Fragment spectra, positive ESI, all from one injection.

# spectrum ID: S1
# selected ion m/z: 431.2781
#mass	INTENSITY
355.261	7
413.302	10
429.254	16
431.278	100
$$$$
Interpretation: Ion formula C24H40NaO5+; adduct and structure open. A better scan would help confirm this. Observed at 312 s.

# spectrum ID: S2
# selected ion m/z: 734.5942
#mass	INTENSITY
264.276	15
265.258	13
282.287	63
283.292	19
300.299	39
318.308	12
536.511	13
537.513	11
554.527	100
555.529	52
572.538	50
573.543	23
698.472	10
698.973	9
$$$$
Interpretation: Losses from the precursor: C6H10O5 to 572.538, C6H12O6 to 554.527. Observed at 580 s.

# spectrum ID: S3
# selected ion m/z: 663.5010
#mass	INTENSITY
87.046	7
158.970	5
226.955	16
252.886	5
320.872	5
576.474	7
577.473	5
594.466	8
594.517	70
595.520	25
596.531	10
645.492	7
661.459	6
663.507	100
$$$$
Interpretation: Reads as inorganic or metal-containing ion. (p = 0.80). Observed at 621 s.

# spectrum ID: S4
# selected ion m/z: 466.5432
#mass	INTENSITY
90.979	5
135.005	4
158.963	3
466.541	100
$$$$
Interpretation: Reads as inorganic or metal-containing ion. (p = 0.80). Observed at 670 s.

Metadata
Source: Mus musculus
Instrument: maXis
Study design: Mouse samples analysed by C18 reversed-phase LC-MS/MS in 96-well plate format as part of a SEED project.
Preparation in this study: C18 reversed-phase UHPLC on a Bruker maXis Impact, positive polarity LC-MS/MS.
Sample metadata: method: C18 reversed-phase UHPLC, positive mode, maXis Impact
Data set: SEED - select analysis files
